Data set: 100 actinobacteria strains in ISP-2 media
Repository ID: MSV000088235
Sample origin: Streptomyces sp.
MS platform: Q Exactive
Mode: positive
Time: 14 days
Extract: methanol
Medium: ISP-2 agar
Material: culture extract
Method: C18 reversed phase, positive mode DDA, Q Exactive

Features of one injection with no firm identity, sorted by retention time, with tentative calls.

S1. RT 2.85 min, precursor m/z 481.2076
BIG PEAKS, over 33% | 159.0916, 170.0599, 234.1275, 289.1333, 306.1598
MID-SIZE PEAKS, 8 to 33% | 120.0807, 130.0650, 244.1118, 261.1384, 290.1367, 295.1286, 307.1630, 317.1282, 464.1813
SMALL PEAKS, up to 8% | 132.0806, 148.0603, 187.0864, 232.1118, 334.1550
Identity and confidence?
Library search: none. Formula candidates: C25H29N4O6+ (score 0.46, explains 100%). Small ions: 159.0916 C10H11N2+, 132.0806 C9H10N+, 130.0650 C9H8N+, 120.0807 C8H10N+.

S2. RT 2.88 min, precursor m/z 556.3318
BIG PEAKS, over 33% | 213.1596 [C11H21N2O2+], 227.1025 [C10H15N2O4+], 231.0974 [C9H15N2O5+], 279.1337 [C14H19N2O4+], 343.1974 [C15H27N4O5+], 358.1971 [C16H28N3O6+]
MID-SIZE PEAKS, 8 to 33% | 120.0807 [C8H10N+], 136.0756 [C8H10NO+], 155.0814 [C7H11N2O2+], 185.1647 [C10H21N2O+], 197.1283 [C10H17N2O2+], 199.1076 [C9H15N2O3+], 211.1439 [C11H19N2O2+], 215.1389 [C10H19N2O3+], 226.1184 [C10H16N3O3+], 228.1342 [C10H18N3O3+], 229.1546 [C11H21N2O3+], 268.1653 [C13H22N3O3+], 280.1373, 310.2121 [C16H28N3O3+], 344.2006, 357.2130 [C16H29N4O5+]
Best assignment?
Likely formula C26H45N5O8 ([M+H]+, ion C26H46N5O8+). A better scan would help confirm this. Confidence 0.79.

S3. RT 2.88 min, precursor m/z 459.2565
BIG PEAKS, over 33% | 263.1388 [C14H19N2O3+]
MID-SIZE PEAKS, 8 to 33% | 169.1334 [C9H17N2O+], 185.1647 [C10H21N2O+], 264.1423
SMALL PEAKS, up to 8% | 197.1283 [C10H17N2O2+], 213.1595 [C11H21N2O2+], 214.1184 [C9H16N3O3+], 215.1388 [C10H19N2O3+], 245.1858 [C12H25N2O3+], 247.1287 [C10H19N2O5+]
Best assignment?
Ion formula probably C22H36N4NaO5+. Another ion of the same compound would help confirm this. Confidence 0.53.

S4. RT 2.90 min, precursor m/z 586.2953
BIG PEAKS, over 33% | 155.0814 [C7H11N2O2+], 302.1497 [C16H20N3O3+], 359.1712 [C18H23N4O4+]
MID-SIZE PEAKS, 8 to 33% | 127.0865 [C6H11N2O+], 205.0971 [C11H13N2O2+], 211.1439 [C11H19N2O2+], 224.1028 [C10H14N3O3+], 229.1546 [C11H21N2O3+], 252.0977 [C11H14N3O4+], 337.1869 [C16H25N4O4+], 410.1820 [C21H24N5O4+], 438.1770 [C22H24N5O5+]
SMALL PEAKS, up to 8% | 171.1127 [C8H15N2O2+], 183.1491 [C10H19N2O+], 263.1389 [C14H19N2O3+], 286.1394 [C12H20N3O5+], 303.1533, 319.1764, 342.2385, 385.2442 [C18H33N4O5+], 523.2658 [C27H35N6O5+ (loss of CH5NO2)], 551.2607 [C28H35N6O6+ (loss of H2O + NH3)]
Best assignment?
Ion formula probably C28H40N7O7+. Confidence 0.56.

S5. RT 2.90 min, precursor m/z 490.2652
BIG PEAKS, over 33% | 187.0864 [C11H11N2O+], 215.1389 [C10H19N2O3+], 258.1235 [C14H16N3O2+], 263.1388 [C14H19N2O3+]
MID-SIZE PEAKS, 8 to 33% | 120.0807 [C8H10N+], 130.0650 [C9H8N+], 132.0806 [C9H10N+], 159.0915 [C10H11N2+], 201.1231 [C9H17N2O3+], 227.0813 [C13H11N2O2+], 228.1341 [C10H18N3O3+], 229.1545 [C11H21N2O3+], 230.1288 [C13H16N3O+], 233.1494 [C10H21N2O4+], 244.1081 [C13H14N3O2+], 247.1286 [C10H19N2O5+], 377.1816 [C18H25N4O5+]
SMALL PEAKS, up to 8% | 180.1017 [C10H14NO2+], 229.1181 [C10H17N2O4+], 243.1336 [C11H19N2O4+], 259.1271, 274.1184 [C14H16N3O3+]
What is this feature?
Ion formula probably C24H36N5O6+. Likely class: Polypeptides. Confidence 0.90.

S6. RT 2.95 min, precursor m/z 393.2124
BIG PEAKS, over 33% | 120.0807 [C8H10N+], 200.1391 [C9H18N3O2+], 201.1231 [C9H17N2O3+], 235.1075 [C12H15N2O3+]
MID-SIZE PEAKS, 8 to 33% | 166.0861 [C9H12NO2+], 183.1126 [C9H15N2O2+], 217.0970 [C12H13N2O2+], 228.1341 [C10H18N3O3+], 263.1024 [C13H15N2O4+], 279.1701 [C15H23N2O3+]
SMALL PEAKS, up to 8% | 132.1018 [C6H14NO2+], 143.1178 [C7H15N2O+], 155.1177 [C8H15N2O+], 175.0865 [C10H11N2O+], 229.1181 [C10H17N2O4+], 247.1285 [C10H19N2O5+]
Which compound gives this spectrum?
Tentatively Leu-Asn-Phe, CC(C)CC(N)C(=O)NC(CC(N)=O)C(=O)NC(Cc1ccccc1)C(=O)O or a related isomer (C19H28N4O5, [M+H]+). Likely class: Polypeptides. Confidence 0.52.

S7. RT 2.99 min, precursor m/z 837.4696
BIG PEAKS, over 33% | 409.2441, 653.3501
MID-SIZE PEAKS, 8 to 33% | 245.1130, 308.1965 [C16H26N3O3+], 391.2337, 565.3702, 593.3654, 635.3396, 654.3531
SMALL PEAKS, up to 8% | 346.1607, 365.2182, 410.2473, 480.2813, 575.3547
What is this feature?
Likely formula C21H33N3O5 ([2M+Na]+, ion C42H66N6NaO10+). Another ion of the same compound would help confirm this. Confidence 0.74.

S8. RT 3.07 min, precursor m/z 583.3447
BIG PEAKS, over 33% | 229.1545 [C11H21N2O3+], 383.2285 [C18H31N4O5+]
MID-SIZE PEAKS, 8 to 33% | 155.0813 [C7H11N2O2+], 286.1758 [C13H24N3O4+], 384.2317
SMALL PEAKS, up to 8% | 230.1580, 252.1340 [C12H18N3O3+], 337.2230
Annotation?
Ion formula probably C27H47N6O8+. Confidence 0.68.
